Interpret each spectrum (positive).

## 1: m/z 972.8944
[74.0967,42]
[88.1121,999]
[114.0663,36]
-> Tentative composition C62H118NO6+. Observed at 14.8 min. Collision energy 22.5.

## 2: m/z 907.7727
[87.1159,9] (C6H15+)
[90.9368,11]
[100.8651,42]
[202.0207,11]
[336.2943,13]
[601.5151,51] (C37H70NaO4+)
[603.5333,14]
[604.5378,13]
[605.5481,52]
[606.5568,56]
[607.5605,66] (C37H76NaO4+)
[608.5568,14]
[623.5023,44] (C39H68NaO4+)
[651.5359,19] (C41H72NaO4+)
[907.7722,999] (precursor)
-> Ion C57H104NaO6+, likely [M+Na]+ of C57H104O6; structure open. Observed at 14.8 min. Collision energy 22.5.

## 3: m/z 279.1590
[149.0233,999] (C8H5O3+ (loss of C8H18O))
[205.0857,31]
-> Ion C16H23O4+, likely [M+H]+ of C16H22O4; structure open. Observed at 14.8 min. Collision energy 22.5.
Possible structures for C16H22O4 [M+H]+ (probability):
- Dibutyl phthalate, CCCCOC(=O)c1ccccc1C(=O)OCCCC 0.44
- Diisobutyl phthalate, CC(C)COC(=O)c1ccccc1C(=O)OCC(C)C 0.08
- Butyl isobutyl phthalate, CCCCOC(=O)c1ccccc1C(=O)OCC(C)C 0.07
- Octyl hydrogen phthalate, CCCCCCCCOC(=O)c1ccccc1C(=O)O 0.06
- not listed 0.35

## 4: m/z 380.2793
[102.1277,999] (C6H16N+)
-> Tentative composition C22H38NO4+. A better scan would help confirm this. Observed at 14.8 min. Collision energy 22.5.

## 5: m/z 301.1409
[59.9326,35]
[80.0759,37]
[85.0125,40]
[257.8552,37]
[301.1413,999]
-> The ion is C16H22NaO4+. This ion alone may not settle the call. Observed at 14.8 min. Collision energy 22.5.

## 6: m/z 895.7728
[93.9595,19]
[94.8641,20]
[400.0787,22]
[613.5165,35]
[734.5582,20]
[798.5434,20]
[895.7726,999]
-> The ion is C56H104NaO6+. This ion alone may not settle the call. Observed at 14.9 min. Collision energy 22.5.

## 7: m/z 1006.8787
[118.1227,999]
[194.7790,254]
[633.5857,366] (C44H75NO+•)
[707.5885,592] (C46H77NO4+•)
[733.6050,300]
-> Tentative composition C65H116NO6+. Class: Glycerolipids. Observed at 14.9 min. Collision energy 22.5.

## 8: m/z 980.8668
[249.8657,242]
[340.8417,287]
[368.3655,259]
[417.9941,273]
[544.7913,258]
[607.5666,999] (C39H75O4+)
[618.1957,230]
[679.5613,274]
[681.5684,307] (C44H75NO4+•)
-> Tentative composition C63H114NO6+. Class: Glycerolipids. Observed at 14.9 min. Collision energy 22.5.

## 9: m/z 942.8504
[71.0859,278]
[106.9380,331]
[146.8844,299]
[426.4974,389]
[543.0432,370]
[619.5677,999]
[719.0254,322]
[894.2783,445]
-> Ion C60H112NO6+, likely [M+NH4]+ of C60H108O6; structure open. Much of the strong signal is not assigned to this ion. Observed at 14.9 min. Collision energy 22.5.

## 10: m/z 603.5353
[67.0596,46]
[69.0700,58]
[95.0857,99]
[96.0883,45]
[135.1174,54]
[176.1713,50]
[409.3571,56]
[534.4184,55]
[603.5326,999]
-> Tentative composition C39H71O4+. Observed at 14.9 min. Collision energy 22.5.

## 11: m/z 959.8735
[301.1996,233] (C16H29O5+)
[352.7492,200]
[409.4281,202]
[448.6505,226]
[604.5373,287]
[631.5579,292] (C36H75N2O6+)
[659.5833,999] (C42H77NO4+•)
[660.5920,846] (C42H78NO4+)
[719.3364,239]
-> Tentative composition C60H115N2O6+. This ion alone may not settle the call. Observed at 15.0 min. Collision energy 22.5.

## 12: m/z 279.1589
[149.0233,999] (C8H5O3+ (loss of C8H18O))
[205.0858,36]
-> Ion C16H23O4+, likely [M+H]+ of C16H22O4; structure open. Class: Benzene and substituted derivatives. Observed at 15.0 min. Collision energy 22.5.
Possible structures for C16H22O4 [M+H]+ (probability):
- Dibutyl phthalate, CCCCOC(=O)c1ccccc1C(=O)OCCCC 0.44
- Diisobutyl phthalate, CC(C)COC(=O)c1ccccc1C(=O)OCC(C)C 0.10
- Butyl isobutyl phthalate, CCCCOC(=O)c1ccccc1C(=O)OCC(C)C 0.06
- Octyl hydrogen phthalate, CCCCCCCCOC(=O)c1ccccc1C(=O)O 0.06
- not listed 0.34

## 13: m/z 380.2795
[102.1277,999] (C6H16N+)
-> Tentative composition C22H38NO4+. Observed at 15.0 min. Collision energy 22.5.

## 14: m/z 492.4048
[102.1277,999] (C6H16N+)
-> Tentative composition C30H54NO4+. Observed at 15.0 min. Collision energy 22.5.

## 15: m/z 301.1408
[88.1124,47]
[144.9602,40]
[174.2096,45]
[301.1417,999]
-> The ion is C16H22NaO4+. This ion alone may not settle the call. Observed at 15.0 min. Collision energy 22.5.

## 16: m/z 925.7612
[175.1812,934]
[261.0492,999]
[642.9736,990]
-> The ion is C57H106KO6+. This ion alone may not settle the call. Observed at 15.0 min. Collision energy 22.5.

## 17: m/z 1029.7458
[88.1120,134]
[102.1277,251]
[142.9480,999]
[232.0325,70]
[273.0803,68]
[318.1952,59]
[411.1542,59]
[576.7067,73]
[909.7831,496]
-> Low-mass fragments fit 102.1277 C6H16N+, 88.1120 C5H14N+. Observed at 15.0 min. Collision energy 22.5.

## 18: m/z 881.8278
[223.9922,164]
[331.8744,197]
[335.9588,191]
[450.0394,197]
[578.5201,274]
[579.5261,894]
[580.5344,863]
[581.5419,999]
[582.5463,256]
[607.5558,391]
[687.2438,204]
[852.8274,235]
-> The ion is C54H109N2O6+. This ion alone may not settle the call. Observed at 15.0 min. Collision energy 22.5.

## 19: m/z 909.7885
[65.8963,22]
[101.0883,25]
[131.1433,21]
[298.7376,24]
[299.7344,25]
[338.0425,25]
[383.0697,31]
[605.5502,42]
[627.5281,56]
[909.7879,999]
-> The ion is C57H106NaO6+. A better scan would help confirm this. Observed at 15.1 min. Collision energy 22.5.

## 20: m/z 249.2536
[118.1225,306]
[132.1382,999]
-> Low-mass fragments fit 132.1382 C7H18NO+, 118.1225 C6H16NO+. Observed at 15.1 min. Collision energy 22.5.

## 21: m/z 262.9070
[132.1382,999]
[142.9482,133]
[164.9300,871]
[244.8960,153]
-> Reads as inorganic or metal-containing ion. The spectrum may be mixed. Observed at 15.1 min. Collision energy 22.5.

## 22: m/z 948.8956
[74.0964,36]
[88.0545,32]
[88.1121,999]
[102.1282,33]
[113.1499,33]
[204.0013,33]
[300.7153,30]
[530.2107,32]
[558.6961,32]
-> Tentative composition C60H118NO6+. A better scan would help confirm this. Observed at 15.1 min. Collision energy 22.5.

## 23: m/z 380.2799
[102.1277,999] (C6H16N+)
-> Tentative composition C22H38NO4+. A better scan would help confirm this. Observed at 15.1 min. Collision energy 22.5.

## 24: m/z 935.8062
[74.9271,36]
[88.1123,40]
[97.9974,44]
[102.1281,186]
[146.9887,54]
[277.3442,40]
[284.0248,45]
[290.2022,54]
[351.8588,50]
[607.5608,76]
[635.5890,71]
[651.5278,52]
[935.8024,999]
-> The ion is C59H108NaO6+. This ion alone may not settle the call. Observed at 15.1 min. Collision energy 22.5.

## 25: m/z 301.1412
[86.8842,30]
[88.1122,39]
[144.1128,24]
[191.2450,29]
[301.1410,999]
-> The ion is C16H22NaO4+. This ion alone may not settle the call. Observed at 15.1 min. Collision energy 22.5.

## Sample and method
Source: Homo sapiens
Acquired on: Thermo Q Exactive Orbitrap
Treatment: desaturase inhibitor
Method: Reversed phase; Acquity CSH C18 (100 x 2.1mm, 1.7um)
Time: 24 h
Material: HepG2 cells
Strain: HepG2
Study: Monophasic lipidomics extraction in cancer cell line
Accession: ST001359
